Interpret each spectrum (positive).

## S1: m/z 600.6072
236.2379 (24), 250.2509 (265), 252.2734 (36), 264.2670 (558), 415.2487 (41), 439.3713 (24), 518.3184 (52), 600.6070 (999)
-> Tentative composition C41H78NO+. Another ion of the same compound would help confirm this. RT 8.7 min.
Peaks: 236.2379 C16H30N+; 250.2509 C17H32N+; 264.2670 C18H34N+; 600.6070 C41H78NO+ (precursor)

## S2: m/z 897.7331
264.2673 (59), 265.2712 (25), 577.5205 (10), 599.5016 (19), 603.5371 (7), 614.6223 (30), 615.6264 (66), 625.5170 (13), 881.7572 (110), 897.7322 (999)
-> Composition C55H102KO6+; not identified further. Another ion of the same compound would help confirm this. RT 10.6 min.

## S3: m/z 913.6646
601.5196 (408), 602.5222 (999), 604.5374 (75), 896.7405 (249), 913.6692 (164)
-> Tentative composition C57H94KO6+. RT 9.8 min.
Peaks: 601.5196 C39H69O4+; 913.6692 C57H94KO6+ (precursor)

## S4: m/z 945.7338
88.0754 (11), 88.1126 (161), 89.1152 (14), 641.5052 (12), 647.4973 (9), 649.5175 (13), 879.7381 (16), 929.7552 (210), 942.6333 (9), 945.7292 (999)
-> Composition C59H102KO6+; not identified further. Another ion of the same compound would help confirm this. RT 10.4 min.

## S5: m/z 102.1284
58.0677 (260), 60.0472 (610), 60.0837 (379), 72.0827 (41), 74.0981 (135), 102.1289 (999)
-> Tentative composition C6H16N+. Much of the strong signal is not assigned to this ion. RT 9.9 min.

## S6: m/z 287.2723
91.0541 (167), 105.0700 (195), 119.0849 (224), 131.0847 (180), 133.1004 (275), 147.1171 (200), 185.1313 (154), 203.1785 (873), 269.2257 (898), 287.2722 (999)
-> Composition C21H35+; not identified further. RT 10.6 min.
Peaks: 91.0541 C7H7+; 105.0700 C8H9+; 119.0849 C9H11+; 131.0847 C10H11+; 133.1004 C10H13+; 147.1171 C11H15+; 203.1785 C15H23+ (C6H12 lost); 287.2722 C21H35+ (precursor)

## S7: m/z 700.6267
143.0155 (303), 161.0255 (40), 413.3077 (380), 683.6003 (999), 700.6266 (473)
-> [M+NH4]+ of C42H82O4S; a weak lead is octadecyl 3-(3-octadecoxy-3-oxopropyl)sulfanylpropanoate, CCCCCCCCCCCCCCCCCCOC(=O)CCSCCC(=O)OCCCCCCCCCCCCCCCCCC or something close to it. RT 9.9 min.
Candidates for C42H82O4S [M+NH4]+, with the chance of each: octadecyl 3-(3-octadecoxy-3-oxopropyl)sulfanylpropanoate, CCCCCCCCCCCCCCCCCCOC(=O)CCSCCC(=O)OCCCCCCCCCCCCCCCCCC, p=0.52; CC(C)CCCCCCCCCCCCCCCOC(=O)CCSCCC(=O)OCCCCCCCCCCCCCCCC(C)C, p=0.11; something else, p=0.37
Peaks: 143.0155 C6H7O2S+; 683.6003 C42H83O4S+ (NH3 lost); 700.6266 C42H86NO4S+ (precursor)

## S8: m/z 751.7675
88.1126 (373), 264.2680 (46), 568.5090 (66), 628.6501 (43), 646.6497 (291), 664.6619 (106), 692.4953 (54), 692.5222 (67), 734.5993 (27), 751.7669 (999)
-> Low-mass fragments fit 88.1126 C5H14N+. Tentative formulas, best first: C48H99N2O3+ 0.10. RT 9.1 min.

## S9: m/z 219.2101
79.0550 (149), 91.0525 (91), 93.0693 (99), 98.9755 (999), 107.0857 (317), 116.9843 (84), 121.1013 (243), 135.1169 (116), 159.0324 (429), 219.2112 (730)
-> Tentative composition C16H27+. RT 10.6 min.

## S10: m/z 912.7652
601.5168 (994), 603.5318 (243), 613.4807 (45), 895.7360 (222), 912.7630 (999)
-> Tentative composition C57H102NO7+. RT 9.8 min.
Peaks: 601.5168 C39H69O4+; 603.5318 C39H71O4+; 613.4807 C39H65O5+; 895.7360 C57H99O7+ (NH3 lost); 912.7630 C57H102NO7+ (precursor)

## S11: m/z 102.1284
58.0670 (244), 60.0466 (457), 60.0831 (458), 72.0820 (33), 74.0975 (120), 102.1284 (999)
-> Tentative composition C6H16N+. Much of the strong signal is not assigned to this ion. RT 9.5 min.

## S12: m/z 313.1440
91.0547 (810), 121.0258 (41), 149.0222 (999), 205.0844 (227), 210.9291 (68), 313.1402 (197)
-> Likely Benzyl butyl phthalate, CCCCOC(=O)c1ccccc1C(=O)OCc1ccccc1 or a close isomer (C19H20O4, [M+H]+). RT 8.7 min.
Candidates for C19H20O4 [M+H]+, with the chance of each: Benzyl butyl phthalate, CCCCOC(=O)c1ccccc1C(=O)OCc1ccccc1, p=0.45; something else, p=0.55
Peaks: 91.0547 C7H7+; 149.0222 C8H5O3+; 205.0844 C12H13O3+; 313.1402 C19H21O4+ (precursor)

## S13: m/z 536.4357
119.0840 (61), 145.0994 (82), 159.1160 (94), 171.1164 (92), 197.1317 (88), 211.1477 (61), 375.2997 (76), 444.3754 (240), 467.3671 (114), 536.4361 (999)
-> Low-mass fragments fit 171.1164 C13H15+. RT 9.4 min.

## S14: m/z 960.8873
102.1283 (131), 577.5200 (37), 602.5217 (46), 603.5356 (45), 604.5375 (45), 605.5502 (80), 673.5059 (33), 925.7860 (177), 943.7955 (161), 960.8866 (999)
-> Tentative composition C61H118NO6+. A better scan would help confirm this. RT 10.6 min.

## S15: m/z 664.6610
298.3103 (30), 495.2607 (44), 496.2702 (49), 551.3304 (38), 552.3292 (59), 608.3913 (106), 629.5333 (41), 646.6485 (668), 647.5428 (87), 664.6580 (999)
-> Neutral losses: H2O to 646.6485. Tentative formulas, best first: C43H86NO3+ 0.88. Top candidate: [M+H]+ of C43H85NO3. Under C43H86NO3+: fragment formulas: 646.6485 C43H84NO2+, 298.3103 C19H40NO+. RT 8.8 min.

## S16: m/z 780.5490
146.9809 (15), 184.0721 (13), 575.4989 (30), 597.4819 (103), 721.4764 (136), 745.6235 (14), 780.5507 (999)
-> Tentative composition C42H80NNaO8P+. A better scan would help confirm this. RT 8.8 min.
Peaks: 146.9809 C2H5NaO4P+; 721.4764 C39H71NaO8P+ (C3H9N lost); 780.5507 C42H80NNaO8P+ (precursor)

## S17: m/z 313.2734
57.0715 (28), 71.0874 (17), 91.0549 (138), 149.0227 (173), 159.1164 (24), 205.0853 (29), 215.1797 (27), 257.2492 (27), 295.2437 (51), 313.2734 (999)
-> Composition C19H37O3+; not identified further. RT 10.2 min.

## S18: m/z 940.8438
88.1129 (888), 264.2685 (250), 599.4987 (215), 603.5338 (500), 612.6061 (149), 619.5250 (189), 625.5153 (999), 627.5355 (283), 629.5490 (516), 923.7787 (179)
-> Low-mass fragments fit 88.1129 C5H14N+. RT 10.1 min.

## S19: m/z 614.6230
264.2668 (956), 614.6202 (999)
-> Tentative composition C42H80NO+. RT 9.0 min.
Peaks: 264.2668 C18H34N+; 614.6202 C42H80NO+ (precursor)

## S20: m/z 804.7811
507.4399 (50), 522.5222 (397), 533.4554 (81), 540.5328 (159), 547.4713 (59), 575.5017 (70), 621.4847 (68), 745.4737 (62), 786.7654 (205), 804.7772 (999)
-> Tentative composition C52H102NO4+. RT 9.8 min.
Candidates for C52H101NO4 [M+H]+, with the chance of each: CCCCCCCCC=CCCCCCCCC(=O)OCC(NC(=O)CCCCCCCCCCCCCCC)C(O)CCCCCCCCCCCCCCC (in silico), p=0.14; something else, p=0.86
Peaks: 507.4399 C32H59O4+; 522.5222 C34H68NO2+; 540.5328 C34H70NO3+; 786.7654 C52H100NO3+ (H2O lost); 804.7772 C52H102NO4+ (precursor)

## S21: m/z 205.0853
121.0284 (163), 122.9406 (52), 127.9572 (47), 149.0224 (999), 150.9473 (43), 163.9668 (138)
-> Likely Monobutyl phthalate, CCCCOC(=O)c1ccccc1C(=O)O or a close isomer (C12H14O4, [M+H-H2O]+). RT 8.8 min.
Candidates for C12H14O4 [M+H-H2O]+, with the chance of each: Monobutyl phthalate, CCCCOC(=O)c1ccccc1C(=O)O, p=0.39; something else, p=0.61
Peaks: 121.0284 C7H5O2+ (C5H8O lost); 149.0224 C8H5O3+ (C4H8 lost)

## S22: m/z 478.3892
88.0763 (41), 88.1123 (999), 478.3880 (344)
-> Tentative composition C29H52NO4+. RT 8.8 min.
Peaks: 88.0763 C4H10NO+; 88.1123 C5H14N+; 478.3880 C29H52NO4+ (precursor)

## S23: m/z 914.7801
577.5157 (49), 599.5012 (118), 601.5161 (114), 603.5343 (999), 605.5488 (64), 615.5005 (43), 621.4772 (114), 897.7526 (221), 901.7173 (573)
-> Tentative composition C57H104NO7+. RT 10.0 min.
Peaks: 577.5157 C37H69O4+; 599.5012 C39H67O4+; 601.5161 C39H69O4+; 603.5343 C39H71O4+; 605.5488 C39H73O4+; 615.5005 C39H67O5+; 897.7526 C57H101O7+ (NH3 lost)

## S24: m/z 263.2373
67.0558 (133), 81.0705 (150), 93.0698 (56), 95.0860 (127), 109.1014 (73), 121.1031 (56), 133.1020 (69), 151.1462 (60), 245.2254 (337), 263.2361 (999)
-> Composition C18H31O+; not identified further. Likely class: Fatty Acyls. RT 10.4 min.
Peaks: 81.0705 C6H9+; 93.0698 C7H9+; 95.0860 C7H11+; 109.1014 C8H13+; 133.1020 C10H13+; 245.2254 C18H29+ (H2O lost); 263.2361 C18H31O+ (precursor)

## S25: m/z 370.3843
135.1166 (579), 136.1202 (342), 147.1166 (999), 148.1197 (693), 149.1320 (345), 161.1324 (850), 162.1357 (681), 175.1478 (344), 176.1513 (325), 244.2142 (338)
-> Low-mass fragments fit 161.1324 C12H17+, 149.1320 C11H17+, 147.1166 C11H15+, 135.1166 C10H15+. RT 10.7 min.

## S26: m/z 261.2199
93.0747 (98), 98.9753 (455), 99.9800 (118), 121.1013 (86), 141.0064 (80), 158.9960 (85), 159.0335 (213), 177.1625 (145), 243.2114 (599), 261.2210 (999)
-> Tentative composition C18H29O+. RT 10.0 min.

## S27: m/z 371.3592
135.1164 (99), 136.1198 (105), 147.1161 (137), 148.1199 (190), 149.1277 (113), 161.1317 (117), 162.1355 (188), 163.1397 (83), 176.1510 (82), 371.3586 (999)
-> Low-mass fragments fit 149.1277 C6H17N2O2+, 147.1161 C11H15+, 135.1164 C10H15+. RT 10.7 min.

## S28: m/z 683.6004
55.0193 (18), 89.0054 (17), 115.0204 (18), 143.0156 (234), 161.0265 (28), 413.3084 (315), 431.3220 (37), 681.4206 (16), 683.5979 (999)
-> [M+H]+ of C42H82O4S; a weak lead is octadecyl 3-(3-octadecoxy-3-oxopropyl)sulfanylpropanoate, CCCCCCCCCCCCCCCCCCOC(=O)CCSCCC(=O)OCCCCCCCCCCCCCCCCCC or something close to it. RT 10.0 min.
Candidates for C42H82O4S [M+H]+, with the chance of each: octadecyl 3-(3-octadecoxy-3-oxopropyl)sulfanylpropanoate, CCCCCCCCCCCCCCCCCCOC(=O)CCSCCC(=O)OCCCCCCCCCCCCCCCCCC, p=0.61; something else, p=0.39
Peaks: 89.0054 C3H5OS+; 115.0204 C5H7OS+; 143.0156 C6H7O2S+; 161.0265 C6H9O3S+; 413.3084 C24H45O3S+; 683.5979 C42H83O4S+ (precursor)

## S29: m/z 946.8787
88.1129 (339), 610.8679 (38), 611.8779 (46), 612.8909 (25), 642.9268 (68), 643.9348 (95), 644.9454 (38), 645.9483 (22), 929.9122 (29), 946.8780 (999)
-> Tentative composition C60H116NO6+. A better scan would help confirm this. RT 10.6 min.

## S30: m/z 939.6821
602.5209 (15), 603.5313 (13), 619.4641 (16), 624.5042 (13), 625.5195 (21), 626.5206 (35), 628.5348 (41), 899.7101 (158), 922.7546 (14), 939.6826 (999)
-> Tentative composition C59H96KO6+. RT 9.9 min.
Peaks: 603.5313 C39H71O4+; 619.4641 C43H64K+; 626.5206 C43H71K+•; 628.5348 C43H73K+•; 899.7101 C59H95O6+ (HK lost); 939.6826 C59H96KO6+ (precursor)

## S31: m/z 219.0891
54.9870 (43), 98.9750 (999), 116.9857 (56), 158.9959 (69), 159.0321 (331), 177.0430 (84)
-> Likely metal adduct ion. RT 9.6 min.

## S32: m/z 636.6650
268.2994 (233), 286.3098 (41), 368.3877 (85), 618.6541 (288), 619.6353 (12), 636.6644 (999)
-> [M+H]+ of C42H85NO2; a weak lead is N-[(2S,3R)-3-hydroxyoctadecan-2-yl]tetracosanamide, CCCCCCCCCCCCCCCCCCCCCCCC(=O)NC(C)C(O)CCCCCCCCCCCCCCC or something close to it. RT 9.3 min.
Candidates for C42H85NO2 [M+H]+, with the chance of each: N-[(2S,3R)-3-hydroxyoctadecan-2-yl]tetracosanamide, CCCCCCCCCCCCCCCCCCCCCCCC(=O)NC(C)C(O)CCCCCCCCCCCCCCC, p=0.53; N-(1-hydroxyoctadecan-2-yl)tetracosanamide, CCCCCCCCCCCCCCCCCCCCCCCC(=O)NC(CO)CCCCCCCCCCCCCCCC, p=0.05; something else, p=0.42
Peaks: 268.2994 C18H38N+; 286.3098 C18H40NO+; 368.3877 C24H50NO+; 618.6541 C42H84NO+ (H2O lost); 619.6353 C42H83O2+ (NH3 lost); 636.6644 C42H86NO2+ (precursor)

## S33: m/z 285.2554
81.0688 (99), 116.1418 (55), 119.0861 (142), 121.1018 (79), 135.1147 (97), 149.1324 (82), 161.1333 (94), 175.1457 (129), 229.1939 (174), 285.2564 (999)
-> Tentative composition C21H33+. RT 10.6 min.
Peaks: 81.0688 C6H9+; 119.0861 C9H11+; 121.1018 C9H13+; 149.1324 C11H17+; 161.1333 C12H17+; 229.1939 C17H25+ (C4H8 lost); 285.2564 C21H33+ (precursor)

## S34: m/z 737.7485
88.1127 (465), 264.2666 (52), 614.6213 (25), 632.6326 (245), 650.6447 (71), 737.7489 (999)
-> Low-mass fragments fit 88.1127 C5H14N+. Tentative formulas, best first: C47H97N2O3+ 0.40. RT 8.9 min.

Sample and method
Organism or sample type: Homo sapiens
Preparation in this study: Serum lipid extraction.
Clinical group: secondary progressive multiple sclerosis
Method: LC-QTOF positive mode
Material: serum
Dataset: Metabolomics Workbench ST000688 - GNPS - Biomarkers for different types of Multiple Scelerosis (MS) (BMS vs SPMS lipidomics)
